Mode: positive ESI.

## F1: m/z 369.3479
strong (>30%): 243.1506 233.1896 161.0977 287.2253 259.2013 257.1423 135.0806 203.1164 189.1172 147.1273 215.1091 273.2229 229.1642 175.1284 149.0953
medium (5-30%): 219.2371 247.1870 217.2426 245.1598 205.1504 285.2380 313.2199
Ion formula C27H45+; adduct and structure open. This scan alone may not settle the call. Some main peaks are unassigned, so the spectrum may be mixed. Observed at 72.3 min.

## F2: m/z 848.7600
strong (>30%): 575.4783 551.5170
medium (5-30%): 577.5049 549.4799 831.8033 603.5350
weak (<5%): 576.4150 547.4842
Ion formula C53H102NO6+; adduct and structure open. This scan alone may not settle the call. Some main peaks are unassigned, so the spectrum may be mixed. Observed at 72.3 min.

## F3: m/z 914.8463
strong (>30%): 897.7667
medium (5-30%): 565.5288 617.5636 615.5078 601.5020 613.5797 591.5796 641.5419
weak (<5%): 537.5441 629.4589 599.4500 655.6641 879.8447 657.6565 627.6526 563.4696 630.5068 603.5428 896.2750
Tentative composition C59H112NO5+. This scan alone may not settle the call. Some main peaks are unassigned, so the spectrum may be mixed. Observed at 72.3 min.

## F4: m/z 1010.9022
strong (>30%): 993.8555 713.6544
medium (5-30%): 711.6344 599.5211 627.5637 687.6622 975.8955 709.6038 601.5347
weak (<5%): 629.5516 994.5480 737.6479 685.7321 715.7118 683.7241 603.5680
Ion formula C65H120NO6+; adduct and structure open. Some main peaks are unassigned, so the spectrum may be mixed. Observed at 72.4 min.

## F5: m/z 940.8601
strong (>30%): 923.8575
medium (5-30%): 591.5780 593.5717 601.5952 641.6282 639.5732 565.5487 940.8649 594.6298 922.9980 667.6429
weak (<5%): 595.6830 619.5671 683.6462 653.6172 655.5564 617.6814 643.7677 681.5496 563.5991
Tentative composition C61H114NO5+. (p = 0.59). Observed at 72.4 min.
Annotated peaks: 940.8649 C61H114NO5+ precursor; 923.8575 C61H113NO4+•
Possible structures for C61H113NO5 [M+H]+ (probability): CCCCCC=CCCCCCCCC(=O)OCCCCCCCCCCCC=CCC=CCCCCCCCCCCCCCCCC(=O)NC(CO)C(O)C=CCCCCCCCCC (0.04); CCCCCC=CCCCCCCCC(=O)OCCCCCCCCCCCC=CCC=CCCCCCCCCCC(=O)NC(CO)C(O)C=CCCCCCCCCCCCCCCC (0.04); CCCCCCC=CCC=CCCCCCCCCCC(=O)OCCCCCCCCCCCC=CCCCCCCCC(=O)NC(CO)C(O)C=CCCCCCCCCCCCCCC (0.03); CCCCCC=CCCCCCCCC(=O)OCCCCCCCCCCCC=CCC=CCCCCCCCCCCCC(=O)NC(CO)C(O)C=CCCCCCCCCCCCCC (0.03); something else (0.86)

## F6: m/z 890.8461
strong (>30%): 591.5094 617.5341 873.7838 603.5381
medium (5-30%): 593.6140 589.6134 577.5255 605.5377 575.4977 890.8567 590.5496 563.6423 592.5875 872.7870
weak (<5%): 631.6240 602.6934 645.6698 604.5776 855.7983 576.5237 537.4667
Tentative composition C57H112NO5+. Some main peaks are unassigned, so the spectrum may be mixed. Observed at 72.6 min.

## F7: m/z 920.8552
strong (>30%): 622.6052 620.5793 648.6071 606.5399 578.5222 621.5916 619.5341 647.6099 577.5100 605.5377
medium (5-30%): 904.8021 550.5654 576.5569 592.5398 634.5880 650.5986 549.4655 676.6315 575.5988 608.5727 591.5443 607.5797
Tentative composition C58H114NO6+. Observed at 72.6 min.

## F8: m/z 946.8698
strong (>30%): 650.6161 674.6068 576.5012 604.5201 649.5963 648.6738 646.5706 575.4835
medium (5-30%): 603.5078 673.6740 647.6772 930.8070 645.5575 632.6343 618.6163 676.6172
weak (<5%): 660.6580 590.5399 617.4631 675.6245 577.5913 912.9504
Tentative composition C60H116NO6+. Observed at 72.6 min.

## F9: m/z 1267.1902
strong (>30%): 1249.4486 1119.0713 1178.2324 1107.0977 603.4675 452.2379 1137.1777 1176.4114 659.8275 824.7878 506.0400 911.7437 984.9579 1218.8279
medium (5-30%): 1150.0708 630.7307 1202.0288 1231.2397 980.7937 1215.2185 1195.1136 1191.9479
Tentative composition C86H156NO4+. Another ion of the same compound would help confirm this. Observed at 72.7 min.

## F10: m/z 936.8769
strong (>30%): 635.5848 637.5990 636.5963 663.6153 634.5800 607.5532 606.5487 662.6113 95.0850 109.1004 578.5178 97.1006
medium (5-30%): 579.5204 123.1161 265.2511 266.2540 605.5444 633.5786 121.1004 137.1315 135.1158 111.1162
Low-mass fragments fit 137.1315 C10H17+, 135.1158 C10H15+, 123.1161 C9H15+, 121.1004 C9H13+, 111.1162 C8H15+, 109.1004 C8H13+, 97.1006 C7H13+, 95.0850 C7H11+. No formula scored well. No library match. Observed at 72.7 min.

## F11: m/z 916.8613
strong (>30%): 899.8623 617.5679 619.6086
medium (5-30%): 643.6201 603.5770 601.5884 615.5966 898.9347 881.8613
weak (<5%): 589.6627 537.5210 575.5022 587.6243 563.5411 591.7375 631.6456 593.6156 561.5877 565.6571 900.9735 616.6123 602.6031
Tentative composition C59H114NO5+. (p = 0.84). Observed at 72.7 min.
Annotated peaks: 899.8623 C59H113NO4+•; 643.6201 C40H83O5+; 617.5679 C40H75NO3+•; 601.5884 C41H77O2+; 589.6627 C42H85+; 537.5210 C35H69O3+
Possible structures for C59H113NO5 [M+H]+ (probability): CCCCCCCCC=CCCCCCCCC(=O)OCCCCCCC(O)(CCCCCCOC(=O)CCCCCCCC=CCCCCCCCC)CCCCN(CCC)CCC (0.30); CCCCCCCCCCCCCCCCCCCCCCCCC=CC(O)C(CO)NC(=O)CCCCCCCC=CCCCCOC(=O)CCCCCCCCCCCCCCC (0.07); CCCCCCCCCCCCCCCCCCCCCCCCCC=CC(O)C(CO)NC(=O)CCCCCCC=CCCCCOC(=O)CCCCCCCCCCCCCCC (0.07); CCCCCCCCCCCCCCCCCCCCCCCC=CC(O)C(CO)NC(=O)CCCCCCCC=CCCCCCOC(=O)CCCCCCCCCCCCCCC (0.06); CCCCCCCCCCCCCCCCCC=CC(O)C(CO)NC(=O)CCCCCCCC=CCCCCCCCCCCCOC(=O)CCCCCCCCCCCCCCC (0.05); something else (0.45)

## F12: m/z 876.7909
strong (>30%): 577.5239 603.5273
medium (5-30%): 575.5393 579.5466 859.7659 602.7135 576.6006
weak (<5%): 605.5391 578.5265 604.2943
Tentative composition C55H106NO6+. This scan alone may not settle the call. Observed at 72.7 min.

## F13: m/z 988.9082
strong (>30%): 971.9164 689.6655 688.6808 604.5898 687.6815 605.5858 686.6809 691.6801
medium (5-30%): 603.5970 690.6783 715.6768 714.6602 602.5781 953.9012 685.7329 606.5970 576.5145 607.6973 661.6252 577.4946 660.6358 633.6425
Tentative composition C63H120NO6+. The selected precursor is its M+2 isotope peak. Observed at 72.8 min.

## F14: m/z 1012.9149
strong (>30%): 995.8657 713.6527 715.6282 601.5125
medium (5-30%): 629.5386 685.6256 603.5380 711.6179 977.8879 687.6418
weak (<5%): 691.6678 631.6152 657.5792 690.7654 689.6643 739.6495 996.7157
Tentative composition C65H122NO6+. Observed at 72.8 min.

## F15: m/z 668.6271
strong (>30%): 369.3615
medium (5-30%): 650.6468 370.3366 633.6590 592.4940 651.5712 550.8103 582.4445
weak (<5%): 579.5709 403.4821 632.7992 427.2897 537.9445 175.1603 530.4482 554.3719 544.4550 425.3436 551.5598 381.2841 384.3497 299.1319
Tentative composition C45H82NO2+. This scan alone may not settle the call. Observed at 72.8 min.

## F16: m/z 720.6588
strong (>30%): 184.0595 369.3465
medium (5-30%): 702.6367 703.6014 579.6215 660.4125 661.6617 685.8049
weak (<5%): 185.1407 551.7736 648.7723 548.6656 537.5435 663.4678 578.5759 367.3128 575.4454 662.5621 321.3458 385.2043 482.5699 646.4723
Tentative composition C49H86NO2+. Some main peaks are unassigned, so the spectrum may be mixed. Observed at 72.9 min.

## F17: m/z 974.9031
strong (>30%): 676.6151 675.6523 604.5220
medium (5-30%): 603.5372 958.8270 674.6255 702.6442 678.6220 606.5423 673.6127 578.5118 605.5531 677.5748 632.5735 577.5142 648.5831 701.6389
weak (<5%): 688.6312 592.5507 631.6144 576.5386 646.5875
Tentative composition C62H120NO6+. Some main peaks are unassigned, so the spectrum may be mixed. Observed at 73.0 min.

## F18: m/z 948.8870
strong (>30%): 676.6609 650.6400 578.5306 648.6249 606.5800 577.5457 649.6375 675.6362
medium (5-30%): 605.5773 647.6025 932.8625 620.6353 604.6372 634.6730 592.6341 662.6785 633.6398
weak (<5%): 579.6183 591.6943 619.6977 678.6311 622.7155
Ion formula C60H118NO6+; adduct and structure open. Observed at 73.0 min.

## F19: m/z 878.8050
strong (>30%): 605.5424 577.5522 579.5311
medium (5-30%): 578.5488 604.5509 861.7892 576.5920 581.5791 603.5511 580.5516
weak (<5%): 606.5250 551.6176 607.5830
Tentative composition C55H108NO6+. (p = 0.82). Observed at 73.0 min.
Annotated peaks: 603.5511 C36H75O6+; 579.5311 C37H71O4+; 578.5488 C37H72NO3+; 577.5522 C38H73O3+

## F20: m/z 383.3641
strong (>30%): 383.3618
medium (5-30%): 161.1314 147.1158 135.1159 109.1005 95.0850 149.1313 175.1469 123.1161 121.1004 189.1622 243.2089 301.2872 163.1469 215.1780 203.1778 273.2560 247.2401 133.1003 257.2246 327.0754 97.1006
Ranked ion formulas (unconfirmed): C28H47+, score 0.87. If C28H47+: peaks explained: 301.2872 C22H37+, 273.2560 C20H33+, 257.2246 C19H29+, 247.2401 C18H31+, 243.2089 C18H27+, 215.1780 C16H23+, 203.1778 C15H23+, 189.1622 C14H21+, 175.1469 C13H19+, 163.1469 C12H19+, 161.1314 C12H17+, 149.1313 C11H17+, 147.1158 C11H15+, 135.1159 C10H15+, 133.1003 C10H13+, 123.1161 C9H15+, 121.1004 C9H13+, 109.1005 C8H13+, 97.1006 C7H13+, 95.0850 C7H11+. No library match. Observed at 73.1 min.

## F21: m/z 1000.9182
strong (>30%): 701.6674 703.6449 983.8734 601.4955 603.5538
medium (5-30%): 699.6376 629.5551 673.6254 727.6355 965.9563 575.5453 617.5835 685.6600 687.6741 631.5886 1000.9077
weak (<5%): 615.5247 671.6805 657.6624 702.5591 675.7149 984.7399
Tentative composition C64H122NO6+. Observed at 73.1 min.

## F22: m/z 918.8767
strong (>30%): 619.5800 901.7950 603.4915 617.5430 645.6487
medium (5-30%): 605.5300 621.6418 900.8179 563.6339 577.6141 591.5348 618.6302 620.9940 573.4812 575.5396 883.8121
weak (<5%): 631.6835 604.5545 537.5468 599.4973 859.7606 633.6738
Tentative composition C59H116NO5+. Some main peaks are unassigned, so the spectrum may be mixed. Observed at 73.1 min.

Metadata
Species: Mus musculus
Study design: Lipidomics of mouse lungs during normal postnatal development, comparing post-natal day 7, day 14 and adult animals. Lipid fractions from a modified Folch extraction were analysed by LC-MS/MS.
Preparation in this study: Modified Folch chloroform-methanol-water extraction; lipid layer in methanol; nanoUPLC HSS T3 column, 90 min gradient; Velos Orbitrap, HCD and CID, positive mode.
Run details: material: lung; strain: C57BL/6J; method: LC-MS/MS lipidomics, HSS T3 column, Velos Orbitrap, positive mode
Data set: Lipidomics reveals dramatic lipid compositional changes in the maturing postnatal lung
